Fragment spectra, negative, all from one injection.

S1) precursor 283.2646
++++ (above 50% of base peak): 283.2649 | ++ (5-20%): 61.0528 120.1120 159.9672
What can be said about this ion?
The ion is C18H35O2-. Eluted at 1182 s. Energy setting: 77.

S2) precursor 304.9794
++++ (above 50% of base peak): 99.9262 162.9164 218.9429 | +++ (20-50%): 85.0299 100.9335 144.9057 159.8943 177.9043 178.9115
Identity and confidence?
Reads as inorganic or metal-containing ion. Eluted at 1182 s. Energy setting: 77.

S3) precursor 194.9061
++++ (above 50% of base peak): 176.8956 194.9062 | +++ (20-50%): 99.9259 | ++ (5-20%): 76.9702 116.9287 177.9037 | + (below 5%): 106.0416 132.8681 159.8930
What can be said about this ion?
Reads as inorganic or metal-containing ion. Eluted at 1183 s. Energy setting: 77.

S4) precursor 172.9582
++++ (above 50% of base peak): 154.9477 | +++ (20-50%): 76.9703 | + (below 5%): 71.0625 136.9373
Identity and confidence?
Reads as inorganic or metal-containing ion. A better scan would help confirm this. Eluted at 1183 s. Energy setting: 77.

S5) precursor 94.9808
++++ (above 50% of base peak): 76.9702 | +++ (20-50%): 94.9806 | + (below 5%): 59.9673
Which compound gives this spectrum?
The ion is CH3O3S-. A better scan would help confirm this. Eluted at 1184 s. Energy setting: 77.
Peak formulas, by exact mass: 94.9806 CH3O3S- (precursor) | 76.9702 CHO2S- (loss of H2O)
Ranked candidates for CH4O3S [M-H]-: 0.05 C=S(=O)(O)O | 0.05 Methanesulfonic acid, CS(=O)(=O)O | 0.90 not listed

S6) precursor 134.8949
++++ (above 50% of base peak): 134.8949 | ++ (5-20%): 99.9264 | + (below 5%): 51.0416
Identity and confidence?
Reads as inorganic or metal-containing ion. A better scan would help confirm this. The spectrum may be mixed. Eluted at 1184 s. Energy setting: 77.

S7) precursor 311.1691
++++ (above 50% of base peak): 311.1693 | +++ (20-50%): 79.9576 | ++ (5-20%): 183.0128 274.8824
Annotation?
Likely formula C17H28O3S ([M-H]-, ion C17H27O3S-). Eluted at 1184 s. Energy setting: 77.
Peak formulas, by exact mass: 311.1693 C17H27O3S- (precursor) | 183.0128 C8H7O3S- (loss of C9H20)
Ranked candidates for C17H28O3S [M-H]-: 0.10 4-undecylbenzenesulfonic acid, CCCCCCCCCCCc1ccc(S(=O)(=O)O)cc1 | 0.03 2-undecan-4-ylbenzenesulfonic acid, CCCCCCCC(CCC)c1ccccc1S(=O)(=O)O | 0.87 not listed

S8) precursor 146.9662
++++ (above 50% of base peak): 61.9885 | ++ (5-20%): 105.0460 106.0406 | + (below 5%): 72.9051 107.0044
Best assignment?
Not annotated. The spectrum may be mixed. Eluted at 1184 s. Energy setting: 77.

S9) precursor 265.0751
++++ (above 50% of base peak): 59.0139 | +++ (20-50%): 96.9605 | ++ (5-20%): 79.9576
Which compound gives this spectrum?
The ion is C10H17O6S-. A better scan would help confirm this. Eluted at 1185 s. Energy setting: 77.
Peak formulas, by exact mass: 96.9605 HO4S- (loss of C10H16O2) | 59.0139 C2H3O2-

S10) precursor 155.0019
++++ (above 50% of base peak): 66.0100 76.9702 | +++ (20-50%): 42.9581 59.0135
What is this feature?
The ion is C3H7O5S-. A better scan would help confirm this. Eluted at 1185 s. Energy setting: 77.

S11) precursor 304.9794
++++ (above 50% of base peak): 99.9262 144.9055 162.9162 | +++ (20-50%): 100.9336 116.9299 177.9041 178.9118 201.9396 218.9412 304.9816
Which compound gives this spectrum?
Reads as inorganic or metal-containing ion. Eluted at 1186 s. Energy setting: 77.

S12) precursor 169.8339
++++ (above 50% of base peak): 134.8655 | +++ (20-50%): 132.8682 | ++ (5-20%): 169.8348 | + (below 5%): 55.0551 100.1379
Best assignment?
Reads as inorganic or metal-containing ion. A better scan would help confirm this. Eluted at 1187 s. Energy setting: 77.

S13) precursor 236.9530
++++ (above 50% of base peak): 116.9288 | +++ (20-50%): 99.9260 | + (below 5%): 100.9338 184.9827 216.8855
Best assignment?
Reads as inorganic or metal-containing ion. A better scan would help confirm this. Eluted at 1187 s. Energy setting: 77.

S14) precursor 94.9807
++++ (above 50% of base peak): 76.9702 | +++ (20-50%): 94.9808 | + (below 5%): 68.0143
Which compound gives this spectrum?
The ion is CH3O3S-. A better scan would help confirm this. Eluted at 1187 s. Energy setting: 77.
Peak formulas, by exact mass: 94.9808 CH3O3S- (precursor) | 76.9702 CHO2S- (loss of H2O)
Ranked candidates for CH4O3S [M-H]-: 0.23 Methanesulfonic acid, CS(=O)(=O)O | 0.05 C=S(=O)(O)O | 0.03 hydroxymethanesulfinic acid, O=S(O)CO | 0.69 not listed

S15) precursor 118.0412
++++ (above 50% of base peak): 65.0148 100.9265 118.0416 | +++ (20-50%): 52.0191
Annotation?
Best ion formula, uncertain: C6H4N3-. The spectrum may be mixed. Eluted at 1187 s. Energy setting: 77.

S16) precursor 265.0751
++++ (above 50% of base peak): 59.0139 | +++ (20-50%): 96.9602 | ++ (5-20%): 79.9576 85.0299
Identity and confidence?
The ion is C10H17O6S-. A better scan would help confirm this. Eluted at 1188 s. Energy setting: 77.
Peak formulas, by exact mass: 96.9602 HO4S- (loss of C10H16O2) | 85.0299 C4H5O2- (loss of C6H12O4S) | 59.0139 C2H3O2-

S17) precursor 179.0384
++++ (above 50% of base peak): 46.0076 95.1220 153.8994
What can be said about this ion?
The ion is C6H11O4S-. A better scan would help confirm this. Some main peaks are unassigned, so the spectrum may be mixed. Eluted at 1188 s. Energy setting: 77.

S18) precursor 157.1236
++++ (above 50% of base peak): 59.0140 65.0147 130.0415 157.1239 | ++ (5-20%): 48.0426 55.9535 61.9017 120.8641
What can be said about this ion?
Likely formula C9H18O2 ([M-H]-, ion C9H17O2-). The spectrum may be mixed. Eluted at 1188 s. Energy setting: 77.

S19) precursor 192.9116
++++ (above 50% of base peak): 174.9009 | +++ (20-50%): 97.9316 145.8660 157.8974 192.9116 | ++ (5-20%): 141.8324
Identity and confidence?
Reads as inorganic or metal-containing ion. Eluted at 1188 s. Energy setting: 77.

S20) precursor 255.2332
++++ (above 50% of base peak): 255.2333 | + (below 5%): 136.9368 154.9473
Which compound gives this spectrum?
The ion is C16H31O2-. A better scan would help confirm this. Eluted at 1188 s. Energy setting: 77.

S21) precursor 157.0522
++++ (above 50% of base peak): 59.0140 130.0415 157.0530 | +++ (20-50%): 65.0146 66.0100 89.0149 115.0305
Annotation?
Likely formula C8H6N4 ([M-H]-, ion C8H5N4-). The spectrum may be mixed. Eluted at 1189 s. Energy setting: 77.
Peak formulas, by exact mass: 157.0530 C8H5N4- (precursor) | 130.0415 C7H4N3- (loss of HCN) | 65.0146 C3HN2- (loss of C5H4N2)
Ranked candidates for C8H6N4 [M-H]-: 0.06 [3-(cyanoamino)phenyl]cyanamide, N#CNc1cccc(NC#N)c1 | 0.06 [2-(cyanoamino)phenyl]cyanamide, N#CNc1ccccc1NC#N | 0.05 quinoxaline-2,3-diimine, N=C1N=c2ccccc2=NC1=N | 0.04 [4-(cyanoamino)phenyl]cyanamide, N#CNc1ccc(NC#N)cc1 | 0.79 not listed

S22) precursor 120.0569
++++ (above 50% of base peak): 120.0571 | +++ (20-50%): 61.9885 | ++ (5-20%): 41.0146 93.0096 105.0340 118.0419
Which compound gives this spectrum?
Best ion formula, uncertain: C6H6N3-. Eluted at 1189 s. Energy setting: 77.

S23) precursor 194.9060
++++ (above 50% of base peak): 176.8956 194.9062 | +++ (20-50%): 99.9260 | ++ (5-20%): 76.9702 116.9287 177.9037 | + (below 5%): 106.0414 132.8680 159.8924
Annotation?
Reads as inorganic or metal-containing ion. Eluted at 1190 s. Energy setting: 77.

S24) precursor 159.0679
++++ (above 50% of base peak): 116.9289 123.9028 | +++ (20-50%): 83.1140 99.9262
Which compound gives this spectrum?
The ion is C8H7N4-. A better scan would help confirm this. Some main peaks are unassigned, so the spectrum may be mixed. The spectrum may be mixed. Eluted at 1190 s. Energy setting: 77.

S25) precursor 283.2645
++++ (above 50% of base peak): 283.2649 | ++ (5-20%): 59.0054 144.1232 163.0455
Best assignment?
The ion is C18H35O2-. Eluted at 1190 s. Energy setting: 77.

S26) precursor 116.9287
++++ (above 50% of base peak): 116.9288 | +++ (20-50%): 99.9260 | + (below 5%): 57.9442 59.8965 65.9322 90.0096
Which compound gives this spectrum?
Reads as inorganic or metal-containing ion. Eluted at 1190 s. Energy setting: 77.

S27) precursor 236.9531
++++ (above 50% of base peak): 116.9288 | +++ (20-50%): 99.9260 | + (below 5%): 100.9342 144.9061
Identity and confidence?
Reads as inorganic or metal-containing ion. A better scan would help confirm this. Eluted at 1191 s. Energy setting: 77.

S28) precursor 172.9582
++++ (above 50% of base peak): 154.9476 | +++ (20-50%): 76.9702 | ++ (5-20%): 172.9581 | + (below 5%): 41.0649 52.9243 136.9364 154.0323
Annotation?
Reads as inorganic or metal-containing ion. A better scan would help confirm this. Eluted at 1191 s. Energy setting: 77.

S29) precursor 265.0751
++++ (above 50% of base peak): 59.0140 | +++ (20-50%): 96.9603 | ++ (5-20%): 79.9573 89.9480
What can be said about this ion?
The ion is C10H17O6S-. A better scan would help confirm this. Eluted at 1191 s. Energy setting: 77.
Peak formulas, by exact mass: 96.9603 HO4S- (loss of C10H16O2) | 59.0140 C2H3O2-

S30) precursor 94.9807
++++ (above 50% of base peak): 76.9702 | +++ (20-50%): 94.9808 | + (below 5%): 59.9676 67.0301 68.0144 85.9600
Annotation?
Reads as inorganic or metal-containing ion. Eluted at 1191 s. Energy setting: 77.

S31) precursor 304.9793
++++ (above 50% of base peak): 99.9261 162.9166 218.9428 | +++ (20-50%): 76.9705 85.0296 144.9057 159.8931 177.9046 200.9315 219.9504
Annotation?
Reads as inorganic or metal-containing ion. Eluted at 1191 s. Energy setting: 77.

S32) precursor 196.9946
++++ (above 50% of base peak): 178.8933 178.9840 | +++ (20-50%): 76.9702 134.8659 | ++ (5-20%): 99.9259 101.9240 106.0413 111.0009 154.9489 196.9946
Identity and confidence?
Reads as inorganic or metal-containing ion. The spectrum may be mixed. Eluted at 1192 s. Energy setting: 77.

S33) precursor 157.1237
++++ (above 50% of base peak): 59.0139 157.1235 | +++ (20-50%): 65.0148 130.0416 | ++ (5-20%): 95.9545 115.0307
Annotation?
Likely formula C9H18O2 ([M-H]-, ion C9H17O2-). The spectrum may be mixed. Eluted at 1192 s. Energy setting: 77.

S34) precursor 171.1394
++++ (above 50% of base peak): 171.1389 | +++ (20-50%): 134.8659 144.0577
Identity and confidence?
Best ion formula, uncertain: C10H19O2-. The spectrum may be mixed. Eluted at 1192 s. Energy setting: 77.

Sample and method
Sample origin: Escherichia coli
MS platform: Thermo Orbitrap Exploris 240
This injection: treatment: untreated growth control; time: 2 h; material: bacterial cell pellet; strain: clinical isolate
Dataset: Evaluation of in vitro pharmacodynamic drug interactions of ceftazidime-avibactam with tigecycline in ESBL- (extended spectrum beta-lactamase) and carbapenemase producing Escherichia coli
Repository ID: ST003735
